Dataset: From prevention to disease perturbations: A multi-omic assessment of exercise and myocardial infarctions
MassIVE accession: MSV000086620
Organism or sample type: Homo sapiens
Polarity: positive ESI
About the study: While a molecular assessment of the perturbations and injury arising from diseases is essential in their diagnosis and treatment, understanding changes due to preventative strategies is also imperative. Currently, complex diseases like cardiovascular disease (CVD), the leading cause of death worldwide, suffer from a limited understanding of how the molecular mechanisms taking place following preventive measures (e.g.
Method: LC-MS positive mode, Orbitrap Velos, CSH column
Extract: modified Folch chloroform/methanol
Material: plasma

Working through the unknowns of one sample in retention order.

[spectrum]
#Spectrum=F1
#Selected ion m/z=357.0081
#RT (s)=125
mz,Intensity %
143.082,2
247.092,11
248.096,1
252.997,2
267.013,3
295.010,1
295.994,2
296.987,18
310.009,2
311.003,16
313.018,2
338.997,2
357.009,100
Losses from the precursor: CH2O2 to 311.003, C2H4O2 to 296.987. Small ions: 143.082 C6H11N2O2+.

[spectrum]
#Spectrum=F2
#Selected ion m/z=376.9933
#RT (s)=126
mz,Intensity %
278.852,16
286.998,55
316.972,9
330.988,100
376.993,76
Tentative formulas, best first: C13H11Cl2N2O7+, score 0.49. Losses from the precursor: CH2O2 to 330.988.

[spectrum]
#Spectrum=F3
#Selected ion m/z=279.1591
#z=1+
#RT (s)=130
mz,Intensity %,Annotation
149.023,100,C8H5O3+
158.912,4,
180.894,5,
198.896,12,
C16H23O4+; most likely C16H22O4 as [M+H]+. No structure assigned. Likely class: Benzene and substituted derivatives.
Possible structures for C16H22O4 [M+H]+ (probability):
- Dibutyl phthalate, CCCCOC(=O)c1ccccc1C(=O)OCCCC: 0.30
- Diisobutyl phthalate, CC(C)COC(=O)c1ccccc1C(=O)OCC(C)C: 0.05
- Octyl hydrogen phthalate, CCCCCCCCOC(=O)c1ccccc1C(=O)O: 0.04
- other: 0.61

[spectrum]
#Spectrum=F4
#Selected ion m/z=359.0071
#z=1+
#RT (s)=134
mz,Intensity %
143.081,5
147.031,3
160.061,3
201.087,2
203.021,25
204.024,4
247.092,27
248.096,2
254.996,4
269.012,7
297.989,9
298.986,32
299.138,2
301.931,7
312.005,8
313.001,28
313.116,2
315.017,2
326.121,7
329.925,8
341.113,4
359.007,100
Losses from the precursor: CH2O2 to 313.001, C2H4O2 to 298.986. Small ions: 143.081 C6H11N2O2+.

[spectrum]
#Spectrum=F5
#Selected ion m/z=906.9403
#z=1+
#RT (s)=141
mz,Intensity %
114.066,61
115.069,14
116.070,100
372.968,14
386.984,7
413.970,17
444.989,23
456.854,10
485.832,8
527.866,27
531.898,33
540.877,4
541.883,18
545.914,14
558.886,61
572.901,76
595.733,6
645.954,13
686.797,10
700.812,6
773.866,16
Small ions: 116.070 C5H10NO2+, 114.066 C4H8N3O+.

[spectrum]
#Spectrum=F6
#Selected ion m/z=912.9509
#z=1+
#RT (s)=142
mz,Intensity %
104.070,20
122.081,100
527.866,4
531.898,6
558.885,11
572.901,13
Small ions: 122.081 C4H12NO3+, 104.070 C4H10NO2+.

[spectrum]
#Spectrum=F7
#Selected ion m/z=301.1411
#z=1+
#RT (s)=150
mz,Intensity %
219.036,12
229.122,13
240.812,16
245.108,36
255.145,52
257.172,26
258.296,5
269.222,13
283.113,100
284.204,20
Composition C16H22NaO4+; not identified further. Another ion of the same compound would help confirm this.

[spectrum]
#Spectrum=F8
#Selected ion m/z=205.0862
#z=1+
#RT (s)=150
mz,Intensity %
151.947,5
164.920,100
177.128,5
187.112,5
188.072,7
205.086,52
Reads as inorganic or metal-containing ion. A better scan would help confirm this.

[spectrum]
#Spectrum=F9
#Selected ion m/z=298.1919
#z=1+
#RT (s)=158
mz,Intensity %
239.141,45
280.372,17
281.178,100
Tentative composition C18H24N3O+. A better scan would help confirm this. Some main peaks are unassigned, so the spectrum may be mixed.

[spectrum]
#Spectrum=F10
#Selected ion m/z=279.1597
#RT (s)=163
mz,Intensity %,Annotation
102.091,6,
128.954,11,
144.065,4,
149.023,100,C8H5O3+
Tentative composition C16H23O4+. A better scan would help confirm this.
Possible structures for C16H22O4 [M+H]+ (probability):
- Dibutyl phthalate, CCCCOC(=O)c1ccccc1C(=O)OCCCC: 0.17
- Octyl hydrogen phthalate, CCCCCCCCOC(=O)c1ccccc1C(=O)O: 0.03
- Diisobutyl phthalate, CC(C)COC(=O)c1ccccc1C(=O)OCC(C)C: 0.03
- other: 0.77

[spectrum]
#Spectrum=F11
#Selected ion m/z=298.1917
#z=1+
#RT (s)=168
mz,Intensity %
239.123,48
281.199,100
Tentative composition C18H24N3O+. A better scan would help confirm this. Some main peaks are unassigned, so the spectrum may be mixed.

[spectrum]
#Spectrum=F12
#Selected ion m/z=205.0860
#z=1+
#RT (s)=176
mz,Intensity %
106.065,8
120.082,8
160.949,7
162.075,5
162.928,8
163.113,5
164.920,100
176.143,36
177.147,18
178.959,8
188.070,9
Tentative composition C12H13O3+. A better scan would help confirm this.

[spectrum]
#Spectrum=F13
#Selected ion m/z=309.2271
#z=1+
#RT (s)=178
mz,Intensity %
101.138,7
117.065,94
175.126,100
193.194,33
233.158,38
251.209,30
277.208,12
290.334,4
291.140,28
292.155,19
Tentative composition C15H33O6+. A better scan would help confirm this. Some main peaks are unassigned, so the spectrum may be mixed.

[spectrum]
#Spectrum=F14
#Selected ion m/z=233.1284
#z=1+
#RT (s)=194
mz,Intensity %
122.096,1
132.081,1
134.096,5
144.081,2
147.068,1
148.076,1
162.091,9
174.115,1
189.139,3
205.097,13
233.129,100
Tentative formulas, best first: C13H17N2O2+, score 0.87. Top candidate: [M+H]+ of C13H16N2O2. If C13H17N2O2+: fragments: 205.097 C11H13N2O2+, 189.139 C12H17N2+, 162.091 C10H12NO+, 148.076 C9H10NO+, 144.081 C10H10N+, 134.096 C9H12N+, 132.081 C9H10N+, 122.096 C8H12N+. Losses from the precursor: C2H4 to 205.097, CO2 to 189.139.

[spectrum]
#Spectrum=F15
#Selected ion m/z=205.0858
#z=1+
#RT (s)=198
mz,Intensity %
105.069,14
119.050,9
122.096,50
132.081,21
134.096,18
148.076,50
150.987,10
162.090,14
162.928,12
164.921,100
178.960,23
Tentative composition C12H13O3+. A better scan would help confirm this.

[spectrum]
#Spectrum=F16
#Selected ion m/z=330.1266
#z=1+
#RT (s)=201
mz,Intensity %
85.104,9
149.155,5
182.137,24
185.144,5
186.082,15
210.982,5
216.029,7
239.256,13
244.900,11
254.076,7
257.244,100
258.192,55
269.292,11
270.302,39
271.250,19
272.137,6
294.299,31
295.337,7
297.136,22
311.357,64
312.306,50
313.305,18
Composition C17H20N3O2S+; not identified further. A better scan would help confirm this. Some main peaks are unassigned, so the spectrum may be mixed.

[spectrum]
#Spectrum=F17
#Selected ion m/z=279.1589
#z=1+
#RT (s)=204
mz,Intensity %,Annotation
149.023,100,C8H5O3+
C16H23O4+; most likely C16H22O4 as [M+H]+. No structure assigned. Likely class: Benzene and substituted derivatives.
Possible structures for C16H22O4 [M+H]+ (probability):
- Dibutyl phthalate, CCCCOC(=O)c1ccccc1C(=O)OCCCC: 0.30
- Diisobutyl phthalate, CC(C)COC(=O)c1ccccc1C(=O)OCC(C)C: 0.07
- MEHP, CCCCC(CC)COC(=O)c1ccccc1C(=O)O: 0.05
- other: 0.58

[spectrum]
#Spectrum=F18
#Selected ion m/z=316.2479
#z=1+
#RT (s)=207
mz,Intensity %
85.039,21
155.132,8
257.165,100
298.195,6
Tentative composition C17H34NO4+. A better scan would help confirm this. Some main peaks are unassigned, so the spectrum may be mixed.

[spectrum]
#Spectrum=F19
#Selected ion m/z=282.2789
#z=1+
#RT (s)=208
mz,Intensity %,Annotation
95.085,8,C7H11+
97.101,12,C7H13+
100.075,5,C5H10NO+
109.101,7,C8H13+
111.080,4,C7H11O+
111.117,10,C8H15+
114.091,11,C6H12NO+
121.101,7,C9H13+
125.096,5,C8H13O+
128.107,7,C7H14NO+
135.117,10,C10H15+
139.112,5,C9H15O+
142.123,6,C8H16NO+
149.132,9,C11H17+
156.138,4,C9H18NO+
163.148,7,
177.164,6,
184.169,4,C11H22NO+ (loss of C7H14)
191.179,4,
247.242,35,C18H31+ (loss of H2O + NH3)
265.252,30,C18H33O+ (loss of NH3)
282.279,100,C18H36NO+ precursor
A weak lead: FA 18:1 amide, C18H35NO, [M+H]+.

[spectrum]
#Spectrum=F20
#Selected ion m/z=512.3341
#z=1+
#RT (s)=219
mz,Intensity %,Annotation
104.107,34,C5H14NO+
184.073,100,C5H15NO4P+
494.324,10,C24H49NO7P+ (loss of H2O)
512.334,32,C24H51NO8P+ precursor
A weak lead: LPC 16:0;O, C24H50NO8P, [M+H]+.

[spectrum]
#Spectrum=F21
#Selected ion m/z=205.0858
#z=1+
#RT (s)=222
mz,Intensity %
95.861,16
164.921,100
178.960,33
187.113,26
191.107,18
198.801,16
Tentative composition C12H13O3+. A better scan would help confirm this.

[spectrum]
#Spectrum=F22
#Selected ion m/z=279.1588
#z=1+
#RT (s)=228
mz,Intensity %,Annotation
149.023,100,C8H5O3+
261.221,4,
C16H23O4+; most likely C16H22O4 as [M+H]+. No structure assigned. Likely class: Benzene and substituted derivatives.
Possible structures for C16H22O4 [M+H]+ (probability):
- Dibutyl phthalate, CCCCOC(=O)c1ccccc1C(=O)OCCCC: 0.30
- Diisobutyl phthalate, CC(C)COC(=O)c1ccccc1C(=O)OCC(C)C: 0.07
- MEHP, CCCCC(CC)COC(=O)c1ccccc1C(=O)O: 0.05
- other: 0.58
